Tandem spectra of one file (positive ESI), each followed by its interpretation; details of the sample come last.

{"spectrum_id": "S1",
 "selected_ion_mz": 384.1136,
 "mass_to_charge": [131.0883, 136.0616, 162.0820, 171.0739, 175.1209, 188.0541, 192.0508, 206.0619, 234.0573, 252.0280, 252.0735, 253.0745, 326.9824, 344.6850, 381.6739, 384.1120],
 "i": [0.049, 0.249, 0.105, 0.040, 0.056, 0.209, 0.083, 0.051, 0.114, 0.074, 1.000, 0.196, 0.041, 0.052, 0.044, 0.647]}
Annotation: Peaks explained: 192.0508 C7H6N5O2+, 188.0541 C7H10NO5+, 136.0616 C5H6N5+. [M+H]+ of C14H17N5O8; best candidate, uncertain: S-N6-succinyladenosine, O=C(O)CC(Nc1ncnc2c1ncn2C1OC(CO)C(O)C1O)C(=O)O. Class: Purine nucleosides. Observed at 1.7 min.
Structure candidates for C14H17N5O8 [M+H]+, most likely first: S-N6-succinyladenosine, O=C(O)CC(Nc1ncnc2c1ncn2C1OC(CO)C(O)C1O)C(=O)O, p=0.60; something else, p=0.40

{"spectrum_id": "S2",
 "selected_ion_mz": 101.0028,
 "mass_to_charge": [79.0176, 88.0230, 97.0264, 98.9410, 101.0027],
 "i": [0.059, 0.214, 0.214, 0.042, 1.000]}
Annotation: Ion formula probably C2H6NaOS+. Possibly formed in the source. Observed at 1.6 min.

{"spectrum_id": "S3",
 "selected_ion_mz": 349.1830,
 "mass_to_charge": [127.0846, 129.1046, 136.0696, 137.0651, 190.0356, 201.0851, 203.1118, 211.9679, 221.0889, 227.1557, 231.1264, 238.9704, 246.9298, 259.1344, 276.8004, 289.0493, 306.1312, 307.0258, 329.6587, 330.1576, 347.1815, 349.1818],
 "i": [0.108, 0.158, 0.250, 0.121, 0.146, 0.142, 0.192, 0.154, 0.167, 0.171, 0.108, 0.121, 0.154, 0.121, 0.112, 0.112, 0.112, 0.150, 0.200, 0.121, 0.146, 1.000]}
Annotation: Ion formula probably C14H30NaO8+. This ion alone may not settle the call. Much of the strong signal is not assigned to this ion. Observed at 2.0 min.

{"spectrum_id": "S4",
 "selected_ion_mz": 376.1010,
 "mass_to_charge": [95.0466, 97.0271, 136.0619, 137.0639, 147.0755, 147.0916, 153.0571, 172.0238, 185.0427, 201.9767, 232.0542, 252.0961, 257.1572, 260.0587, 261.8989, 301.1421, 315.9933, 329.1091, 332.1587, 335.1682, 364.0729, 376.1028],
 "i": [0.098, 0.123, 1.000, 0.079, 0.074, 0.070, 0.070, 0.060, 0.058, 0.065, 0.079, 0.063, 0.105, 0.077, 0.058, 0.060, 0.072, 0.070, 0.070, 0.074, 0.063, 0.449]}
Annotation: Peaks explained: 252.0961 C11H14N3O4+, 147.0916 C9H11N2+, 147.0755 C5H11N2O3+, 136.0619 C5H6N5+. Ion C12H19N5O7P+, likely [M+H]+ of C12H18N5O7P; structure open. Observed at 1.7 min.
Structure candidates for C12H18N5O7P [M+H]+, most likely first: CCOP(=O)(O)OCC1OC(n2cnc3c(N)ncnc32)C(O)C1O, p=0.37; COP(=O)(OC)OCC1OC(n2cnc3c(N)ncnc32)C(O)C1O, p=0.05; CCOC1C(O)C(COP(=O)(O)O)OC1n1cnc2c(N)ncnc21, p=0.04; COC1C(COP(=O)(O)OC)OC(n2cnc3c(N)ncnc32)C1O, p=0.03; something else, p=0.51

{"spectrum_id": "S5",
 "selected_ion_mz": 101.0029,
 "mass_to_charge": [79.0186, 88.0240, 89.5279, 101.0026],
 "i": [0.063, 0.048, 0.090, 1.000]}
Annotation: Ion formula probably C2H6NaOS+. Possibly formed in the source. Observed at 1.5 min.

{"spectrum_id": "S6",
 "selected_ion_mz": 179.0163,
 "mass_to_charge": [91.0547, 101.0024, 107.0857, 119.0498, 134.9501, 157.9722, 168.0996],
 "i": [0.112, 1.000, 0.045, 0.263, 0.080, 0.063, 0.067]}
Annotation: Ion formula probably C4H12NaO2S2+. A better scan would help confirm this. Observed at 1.6 min.

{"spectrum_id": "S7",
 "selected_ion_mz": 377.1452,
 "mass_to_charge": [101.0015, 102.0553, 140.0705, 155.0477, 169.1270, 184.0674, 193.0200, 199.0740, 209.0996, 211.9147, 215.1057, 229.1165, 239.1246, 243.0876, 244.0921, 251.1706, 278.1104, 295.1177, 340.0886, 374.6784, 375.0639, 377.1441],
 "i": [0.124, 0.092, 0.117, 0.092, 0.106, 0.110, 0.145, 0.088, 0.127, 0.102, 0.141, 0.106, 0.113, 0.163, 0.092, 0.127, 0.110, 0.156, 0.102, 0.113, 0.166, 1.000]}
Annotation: Main product ions: 243.0876 C12H11N4O2+, 229.1165 C10H17N2O4+, 215.1057 C14H15O2+, 140.0705 C7H10NO2+. Ion formula probably C17H21N4O6+. Observed at 2.0 min.

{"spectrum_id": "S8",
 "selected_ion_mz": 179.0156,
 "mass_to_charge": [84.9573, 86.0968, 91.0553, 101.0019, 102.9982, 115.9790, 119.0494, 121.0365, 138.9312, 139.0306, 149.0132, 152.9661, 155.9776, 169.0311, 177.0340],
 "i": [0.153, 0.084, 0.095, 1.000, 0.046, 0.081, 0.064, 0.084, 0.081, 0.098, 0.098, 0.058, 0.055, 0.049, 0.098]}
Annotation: Ion formula probably C4H12NaO2S2+. A better scan would help confirm this. Observed at 2.2 min.

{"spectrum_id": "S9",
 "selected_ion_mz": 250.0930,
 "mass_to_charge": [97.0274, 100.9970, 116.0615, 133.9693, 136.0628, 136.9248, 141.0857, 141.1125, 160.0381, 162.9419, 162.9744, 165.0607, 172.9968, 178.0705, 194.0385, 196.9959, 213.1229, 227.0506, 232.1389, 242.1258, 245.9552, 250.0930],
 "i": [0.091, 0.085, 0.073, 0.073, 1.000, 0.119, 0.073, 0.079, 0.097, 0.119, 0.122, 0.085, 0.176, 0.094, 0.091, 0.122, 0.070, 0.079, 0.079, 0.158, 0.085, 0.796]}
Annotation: Ion C10H12N5O3+, likely [M+H]+ of C10H11N5O3; structure open. A better scan would help confirm this. Observed at 1.7 min.
Structure candidates for C10H11N5O3 [M+H]+, most likely first: Nc1ncnc2c1ncn2C1OC(CO)C2OC21, p=0.04; Nc1ncnc2c1ncn2C1OC(CO)C1C=O, p=0.03; 2-(6-aminopurin-9-yl)-5-methylideneoxolane-3,4-diol, C=C1OC(n2cnc3c(N)ncnc32)C(O)C1O, p=0.03; something else, p=0.90

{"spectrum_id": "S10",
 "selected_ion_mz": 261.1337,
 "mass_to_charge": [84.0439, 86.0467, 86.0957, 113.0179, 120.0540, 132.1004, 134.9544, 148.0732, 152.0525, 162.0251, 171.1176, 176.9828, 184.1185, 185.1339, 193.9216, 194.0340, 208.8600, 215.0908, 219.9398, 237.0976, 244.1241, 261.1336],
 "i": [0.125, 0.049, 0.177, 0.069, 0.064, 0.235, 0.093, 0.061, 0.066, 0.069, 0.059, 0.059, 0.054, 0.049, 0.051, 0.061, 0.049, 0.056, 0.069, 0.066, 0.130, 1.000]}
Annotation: Precursor loses C2H6O to 215.0908. Low-mass fragments fit 86.0957 C5H12N+, 84.0439 C4H6NO+. Often a marker: 86.0957 (leucine or isoleucine immonium), 84.0439 (glutamate or glutamine fragment); isomers are possible. Formula: undetermined. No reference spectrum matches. Observed at 1.8 min.

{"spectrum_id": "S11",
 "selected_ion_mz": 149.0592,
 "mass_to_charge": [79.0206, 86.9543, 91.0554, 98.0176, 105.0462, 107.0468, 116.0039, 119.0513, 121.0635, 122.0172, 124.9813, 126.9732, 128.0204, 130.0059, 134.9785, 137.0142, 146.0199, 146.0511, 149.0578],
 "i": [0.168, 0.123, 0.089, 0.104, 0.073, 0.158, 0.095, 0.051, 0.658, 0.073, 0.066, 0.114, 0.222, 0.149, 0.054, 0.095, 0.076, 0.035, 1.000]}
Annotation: Precursor loses CO to 121.0635. Ion C9H9O2+, likely [M+H]+ of C9H8O2; structure open. Observed at 2.1 min.

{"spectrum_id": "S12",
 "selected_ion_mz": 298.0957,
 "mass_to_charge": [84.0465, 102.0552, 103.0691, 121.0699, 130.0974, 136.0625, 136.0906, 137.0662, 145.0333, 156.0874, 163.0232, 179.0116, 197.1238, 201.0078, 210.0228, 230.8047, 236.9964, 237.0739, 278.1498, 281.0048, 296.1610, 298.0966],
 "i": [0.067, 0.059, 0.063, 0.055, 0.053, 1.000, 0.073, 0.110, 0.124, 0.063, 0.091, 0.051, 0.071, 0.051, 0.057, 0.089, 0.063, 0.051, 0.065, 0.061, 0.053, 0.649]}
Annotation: Fragments: 156.0874 C5H10N5O+, 102.0552 C4H8NO2+. [M+H]+ of C11H15N5O3S; a weak lead is 5'-methylthioadenosine, CSCC1OC(n2cnc3c(N)ncnc32)C(O)C1O or something close to it. Class: 5'-deoxyribonucleosides. Observed at 1.9 min.
Structure candidates for C11H15N5O3S [M+H]+, most likely first: 5'-methylthioadenosine, CSCC1OC(n2cnc3c(N)ncnc32)C(O)C1O, p=0.26; something else, p=0.74

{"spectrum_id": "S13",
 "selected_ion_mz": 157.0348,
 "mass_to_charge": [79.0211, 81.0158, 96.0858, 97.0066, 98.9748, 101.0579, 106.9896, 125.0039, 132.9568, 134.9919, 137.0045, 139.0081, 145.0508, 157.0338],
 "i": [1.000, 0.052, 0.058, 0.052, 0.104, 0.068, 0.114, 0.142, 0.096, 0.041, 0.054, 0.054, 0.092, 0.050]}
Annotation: The ion is C4H13O2S2+. A better scan would help confirm this. Observed at 1.6 min.

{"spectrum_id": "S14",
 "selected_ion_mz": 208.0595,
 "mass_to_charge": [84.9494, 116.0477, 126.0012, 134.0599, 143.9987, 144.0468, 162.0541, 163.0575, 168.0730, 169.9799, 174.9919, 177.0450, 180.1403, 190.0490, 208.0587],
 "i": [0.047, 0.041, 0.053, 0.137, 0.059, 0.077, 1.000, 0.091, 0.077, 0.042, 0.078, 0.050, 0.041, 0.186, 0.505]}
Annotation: Precursor loses H2O to 190.0490, CH2O2 to 162.0541, C2H2O3 to 134.0599. Ion C10H10NO4+, likely [M+H]+ of C10H9NO4; structure open. A better scan would help confirm this. Observed at 1.9 min.

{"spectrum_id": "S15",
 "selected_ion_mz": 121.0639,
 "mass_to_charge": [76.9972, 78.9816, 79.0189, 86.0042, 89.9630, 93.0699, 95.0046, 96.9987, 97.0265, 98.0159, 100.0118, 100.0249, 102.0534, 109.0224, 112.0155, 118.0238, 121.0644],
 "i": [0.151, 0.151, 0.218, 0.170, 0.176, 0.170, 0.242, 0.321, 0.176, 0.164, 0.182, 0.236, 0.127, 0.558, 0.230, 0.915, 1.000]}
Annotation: Precursor loses CO to 93.0699. Ion formula probably C8H9O+. A better scan would help confirm this. Much of the strong signal is not assigned to this ion. Observed at 2.2 min.

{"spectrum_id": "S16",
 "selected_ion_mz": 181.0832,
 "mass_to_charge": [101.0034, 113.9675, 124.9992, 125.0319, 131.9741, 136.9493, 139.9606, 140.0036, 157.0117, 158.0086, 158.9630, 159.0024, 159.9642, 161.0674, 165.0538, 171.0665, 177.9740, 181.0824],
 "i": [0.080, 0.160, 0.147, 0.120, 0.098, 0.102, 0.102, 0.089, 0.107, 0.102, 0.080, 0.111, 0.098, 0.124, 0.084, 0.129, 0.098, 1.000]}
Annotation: Ion formula probably C8H14NaO3+. This ion alone may not settle the call. Observed at 1.9 min.

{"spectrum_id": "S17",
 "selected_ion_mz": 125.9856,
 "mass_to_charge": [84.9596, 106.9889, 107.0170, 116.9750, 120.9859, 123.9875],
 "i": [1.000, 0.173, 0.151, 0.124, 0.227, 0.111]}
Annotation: Likely inorganic or metal-containing ion. A better scan would help confirm this. Observed at 1.7 min.

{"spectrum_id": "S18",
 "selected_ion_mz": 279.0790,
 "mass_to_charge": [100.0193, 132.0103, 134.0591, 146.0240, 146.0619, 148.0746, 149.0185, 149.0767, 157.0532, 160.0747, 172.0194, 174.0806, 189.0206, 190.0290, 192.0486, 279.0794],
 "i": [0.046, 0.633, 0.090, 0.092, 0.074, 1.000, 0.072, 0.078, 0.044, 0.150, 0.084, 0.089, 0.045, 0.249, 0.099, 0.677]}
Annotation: [M+H]+ of C13H14N2O3S; best candidate, uncertain: O=C(O)C1CSC(Cc2c[nH]c3ccc(O)cc23)N1. A better scan would help confirm this. Observed at 1.8 min.
Structure candidates for C13H14N2O3S [M+H]+, most likely first: O=C(O)C1CSC(Cc2c[nH]c3ccc(O)cc23)N1, p=0.65; something else, p=0.35

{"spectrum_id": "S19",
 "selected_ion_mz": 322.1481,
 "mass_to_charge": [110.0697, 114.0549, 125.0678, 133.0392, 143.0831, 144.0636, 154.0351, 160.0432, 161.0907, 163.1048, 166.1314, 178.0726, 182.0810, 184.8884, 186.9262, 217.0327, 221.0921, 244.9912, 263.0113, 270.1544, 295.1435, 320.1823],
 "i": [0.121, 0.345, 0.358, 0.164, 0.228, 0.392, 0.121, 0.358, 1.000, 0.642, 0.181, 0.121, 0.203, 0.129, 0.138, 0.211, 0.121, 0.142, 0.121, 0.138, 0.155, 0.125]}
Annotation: Low-mass fragments fit 161.0907 C6H13N2O3+, 114.0549 C5H8NO2+. Formula: undetermined. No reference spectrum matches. Observed at 2.1 min.

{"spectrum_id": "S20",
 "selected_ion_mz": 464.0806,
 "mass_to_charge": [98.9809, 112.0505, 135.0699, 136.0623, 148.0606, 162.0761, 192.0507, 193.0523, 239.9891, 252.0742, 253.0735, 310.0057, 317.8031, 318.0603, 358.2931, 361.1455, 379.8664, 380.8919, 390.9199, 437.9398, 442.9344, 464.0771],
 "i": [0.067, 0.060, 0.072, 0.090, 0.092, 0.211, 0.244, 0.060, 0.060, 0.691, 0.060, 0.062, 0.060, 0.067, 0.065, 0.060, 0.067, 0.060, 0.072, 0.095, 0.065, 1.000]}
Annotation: Assigned ions: 252.0742 C7H15N3O5P+, 239.9891 C5H7NO8P+, 192.0507 C7H6N5O2+, 112.0505 C4H6N3O+. [M+H]+ of C14H18N5O11P; best candidate, uncertain: N(6)-(1,2-dicarboxyethyl)-AMP, O=C(O)CC(Nc1ncnc2c1ncn2C1OC(COP(=O)(O)O)C(O)C1O)C(=O)O. Class: Purine nucleotides. Observed at 1.6 min.
Structure candidates for C14H18N5O11P [M+H]+, most likely first: N(6)-(1,2-dicarboxyethyl)-AMP, O=C(O)CC(Nc1ncnc2c1ncn2C1OC(COP(=O)(O)O)C(O)C1O)C(=O)O, p=0.60; something else, p=0.40

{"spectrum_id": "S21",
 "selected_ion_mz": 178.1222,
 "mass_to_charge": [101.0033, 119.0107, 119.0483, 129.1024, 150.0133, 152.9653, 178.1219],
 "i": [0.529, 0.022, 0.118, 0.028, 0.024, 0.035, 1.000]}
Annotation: Precursor loses C3H9N to 119.0483. Ion formula probably C11H16NO+. A better scan would help confirm this. Observed at 1.7 min.

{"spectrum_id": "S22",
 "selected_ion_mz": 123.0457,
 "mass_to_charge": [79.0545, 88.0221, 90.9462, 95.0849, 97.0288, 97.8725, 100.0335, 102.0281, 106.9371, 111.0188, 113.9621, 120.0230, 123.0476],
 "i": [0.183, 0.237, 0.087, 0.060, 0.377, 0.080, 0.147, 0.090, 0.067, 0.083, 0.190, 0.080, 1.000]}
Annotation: Low-mass fragments fit 97.0288 C5H5O2+, 79.0545 C6H7+. Formula: undetermined. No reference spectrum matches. Observed at 2.3 min.

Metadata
Organism: Mus musculus
Mass spectrometer: maXis
Study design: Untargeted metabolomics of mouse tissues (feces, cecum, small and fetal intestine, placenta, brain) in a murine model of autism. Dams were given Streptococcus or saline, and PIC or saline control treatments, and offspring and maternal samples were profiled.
Title: CalTech murine model autism study
